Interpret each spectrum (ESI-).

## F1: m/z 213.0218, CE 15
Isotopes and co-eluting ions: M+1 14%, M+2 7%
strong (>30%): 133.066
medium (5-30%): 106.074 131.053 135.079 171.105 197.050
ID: Mass differences fit SO3 to 133.066. Tentative composition C9H9O4S-. This scan alone may not settle the call. Retention time: 5.9 min.

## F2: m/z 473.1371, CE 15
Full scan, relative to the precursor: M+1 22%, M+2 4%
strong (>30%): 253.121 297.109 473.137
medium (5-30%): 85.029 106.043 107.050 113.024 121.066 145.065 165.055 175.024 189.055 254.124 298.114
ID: Tentative formulas, best first: C24H26O8P- (score 0.67, explains 98%); C23H25N2O7S- (score 0.13, explains 98%); C19H25N2O12- (score 0.13, explains 95%). Top candidate: [M-H]- of C24H27O8P. Retention time: 5.6 min.

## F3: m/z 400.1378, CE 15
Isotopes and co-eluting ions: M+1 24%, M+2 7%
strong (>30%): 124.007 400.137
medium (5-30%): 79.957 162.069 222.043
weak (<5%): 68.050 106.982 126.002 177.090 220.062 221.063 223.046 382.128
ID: Mass differences fit H2O to 382.128. Tentative formulas, best first: C13H26N3O9S- (score 0.23, explains 94%). Retention time: 5.5 min.

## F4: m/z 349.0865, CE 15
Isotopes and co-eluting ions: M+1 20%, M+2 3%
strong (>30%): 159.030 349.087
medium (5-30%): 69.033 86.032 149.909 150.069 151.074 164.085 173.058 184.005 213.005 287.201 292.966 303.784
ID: No annotation. Retention time: 5.8 min.

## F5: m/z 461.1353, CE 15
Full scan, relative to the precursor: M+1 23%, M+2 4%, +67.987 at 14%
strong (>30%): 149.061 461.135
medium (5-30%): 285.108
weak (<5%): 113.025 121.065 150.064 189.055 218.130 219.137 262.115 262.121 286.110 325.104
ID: Tentative formulas, best first: C25H21N2O7- (score 0.32, explains 91%). Retention time: 5.6 min.

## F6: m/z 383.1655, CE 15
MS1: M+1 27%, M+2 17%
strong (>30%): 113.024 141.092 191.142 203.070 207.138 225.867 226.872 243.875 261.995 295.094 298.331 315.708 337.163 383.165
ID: Mass differences fit CH2O2 to 337.163. Retention time: 5.4 min.

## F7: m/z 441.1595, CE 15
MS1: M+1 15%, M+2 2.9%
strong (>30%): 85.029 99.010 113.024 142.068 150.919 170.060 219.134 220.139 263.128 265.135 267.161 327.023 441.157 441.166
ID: No annotation. Retention time: 5.7 min.

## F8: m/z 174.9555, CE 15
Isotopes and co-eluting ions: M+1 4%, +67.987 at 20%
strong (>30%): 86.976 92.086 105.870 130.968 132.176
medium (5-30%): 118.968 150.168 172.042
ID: Composition CH5O6P2-; not identified further. This scan alone may not settle the call. Much of the strong signal is not assigned to this ion. Retention time: 5.2 min.

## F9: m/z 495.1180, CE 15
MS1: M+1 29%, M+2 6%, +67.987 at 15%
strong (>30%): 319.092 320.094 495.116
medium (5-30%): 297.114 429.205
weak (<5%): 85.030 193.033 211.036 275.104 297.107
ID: Tentative composition C22H23O13-. This scan alone may not settle the call. Much of the strong signal is not assigned to this ion. Retention time: 5.6 min.

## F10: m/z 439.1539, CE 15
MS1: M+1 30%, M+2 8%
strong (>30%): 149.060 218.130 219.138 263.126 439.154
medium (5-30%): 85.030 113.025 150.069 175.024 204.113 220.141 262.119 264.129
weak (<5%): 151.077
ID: No confident match or formula. Retention time: 5.6 min.

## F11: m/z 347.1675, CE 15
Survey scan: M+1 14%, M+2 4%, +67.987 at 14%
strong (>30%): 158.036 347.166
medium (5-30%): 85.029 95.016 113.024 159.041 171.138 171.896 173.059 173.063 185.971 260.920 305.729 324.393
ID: No annotation. Retention time: 5.8 min.

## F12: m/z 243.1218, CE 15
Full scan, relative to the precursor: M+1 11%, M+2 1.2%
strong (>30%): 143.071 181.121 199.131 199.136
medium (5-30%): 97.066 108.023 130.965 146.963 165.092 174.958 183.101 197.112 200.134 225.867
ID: Mass differences fit CO2 to 199.131, C2H4O2 to 183.101. Composition C12H19O5-; not identified further. This scan alone may not settle the call. Retention time: 5.2 min.

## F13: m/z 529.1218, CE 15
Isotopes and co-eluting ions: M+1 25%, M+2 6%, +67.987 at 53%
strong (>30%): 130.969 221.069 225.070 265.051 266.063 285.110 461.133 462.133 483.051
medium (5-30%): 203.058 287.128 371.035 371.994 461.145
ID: No confident match or formula. Retention time: 5.7 min.

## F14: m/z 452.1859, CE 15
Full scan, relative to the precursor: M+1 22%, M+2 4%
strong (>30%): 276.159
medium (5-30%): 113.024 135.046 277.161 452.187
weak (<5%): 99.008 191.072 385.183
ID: Tentative formulas, best first: C21H30N3O6S- (score 0.31, explains 91%). Retention time: 6.0 min.

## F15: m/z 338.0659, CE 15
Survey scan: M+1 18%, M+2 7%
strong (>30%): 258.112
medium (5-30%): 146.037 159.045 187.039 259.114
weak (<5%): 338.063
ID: Tentative formulas, best first: C10H16N3O8S- (score 0.22, explains 63%). Retention time: 5.0 min.

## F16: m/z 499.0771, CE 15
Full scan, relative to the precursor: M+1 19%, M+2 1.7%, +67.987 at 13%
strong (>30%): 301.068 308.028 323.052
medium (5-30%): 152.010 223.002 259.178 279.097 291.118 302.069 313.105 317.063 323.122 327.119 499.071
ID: Not annotated. Retention time: 5.3 min.

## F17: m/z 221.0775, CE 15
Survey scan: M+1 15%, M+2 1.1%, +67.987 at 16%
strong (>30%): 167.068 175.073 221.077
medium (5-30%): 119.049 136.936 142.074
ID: Mass differences fit CH2O2 to 175.073. Tentative formulas, best first: C10H12F3O2- (score 0.66, explains 74%). Retention time: 5.5 min.

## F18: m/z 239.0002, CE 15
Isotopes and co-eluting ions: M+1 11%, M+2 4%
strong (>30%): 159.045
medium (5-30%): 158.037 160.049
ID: Mass differences fit SO3 to 159.045. Ion C10H7O5S-, likely [M-H]- of C10H8O5S; structure open. Likely class: Naphthalenes. This scan alone may not settle the call. Retention time: 5.7 min.

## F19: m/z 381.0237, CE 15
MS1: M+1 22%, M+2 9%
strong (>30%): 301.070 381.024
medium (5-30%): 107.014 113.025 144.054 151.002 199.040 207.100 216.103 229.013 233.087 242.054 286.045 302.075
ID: Tentative formulas, best first: C11H15N2O9P2- (score 0.09, explains 74%). Retention time: 5.9 min.

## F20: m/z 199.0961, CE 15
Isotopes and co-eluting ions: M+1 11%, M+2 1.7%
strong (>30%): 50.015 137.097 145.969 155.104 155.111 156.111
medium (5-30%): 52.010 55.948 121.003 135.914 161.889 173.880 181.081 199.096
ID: Composition C10H15O4-; not identified further. This scan alone may not settle the call. Much of the strong signal is not assigned to this ion. Retention time: 5.5 min.

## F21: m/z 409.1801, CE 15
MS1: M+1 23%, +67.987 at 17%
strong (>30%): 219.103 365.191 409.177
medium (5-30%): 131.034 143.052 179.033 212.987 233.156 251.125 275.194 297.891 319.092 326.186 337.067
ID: Mass differences fit CO2 to 365.191. Retention time: 5.5 min.

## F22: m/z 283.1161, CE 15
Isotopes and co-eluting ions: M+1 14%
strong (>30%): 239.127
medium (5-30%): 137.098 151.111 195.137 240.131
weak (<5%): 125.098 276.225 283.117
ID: Mass differences fit CO2 to 239.127. Tentative composition C14H19O6-. This scan alone may not settle the call. Retention time: 5.9 min.

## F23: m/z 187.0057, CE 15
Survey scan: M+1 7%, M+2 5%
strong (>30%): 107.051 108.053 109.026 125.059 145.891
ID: Tentative composition C7H7O4S-. Much of the strong signal is not assigned to this ion. Retention time: 5.4 min.

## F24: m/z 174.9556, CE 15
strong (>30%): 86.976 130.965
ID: Mass differences fit CO2 to 130.965. Composition CH5O6P2-; not identified further. This scan alone may not settle the call. The spectrum may be mixed. Retention time: 5.1 min.

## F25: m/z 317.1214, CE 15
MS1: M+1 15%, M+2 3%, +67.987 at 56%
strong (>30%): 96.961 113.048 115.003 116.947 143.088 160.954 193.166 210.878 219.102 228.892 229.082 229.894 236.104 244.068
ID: Tentative composition C14H21O8-. This scan alone may not settle the call. Much of the strong signal is not assigned to this ion. Retention time: 5.9 min.

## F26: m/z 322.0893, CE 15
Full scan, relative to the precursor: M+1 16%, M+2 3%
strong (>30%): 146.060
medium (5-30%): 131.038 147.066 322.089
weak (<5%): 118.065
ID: Ion C15H16NO7-, likely [M-H]- of C15H17NO7; structure open. Retention time: 5.2 min.

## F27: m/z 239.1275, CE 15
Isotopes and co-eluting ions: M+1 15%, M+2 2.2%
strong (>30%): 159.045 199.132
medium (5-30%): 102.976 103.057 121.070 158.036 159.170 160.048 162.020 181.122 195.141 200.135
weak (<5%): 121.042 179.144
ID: Tentative composition C13H19O4-. This scan alone may not settle the call. Retention time: 5.9 min.

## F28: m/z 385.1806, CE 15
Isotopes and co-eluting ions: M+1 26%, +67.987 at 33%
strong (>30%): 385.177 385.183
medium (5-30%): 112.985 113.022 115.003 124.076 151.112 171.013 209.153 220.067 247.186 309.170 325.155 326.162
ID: Unknown. Retention time: 5.3 min.

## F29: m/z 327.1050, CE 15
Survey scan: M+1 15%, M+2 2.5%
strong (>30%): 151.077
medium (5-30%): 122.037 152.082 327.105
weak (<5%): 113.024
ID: Unassigned. Retention time: 5.8 min.

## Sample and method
Acquired on: Waters SYNAPT G2-S
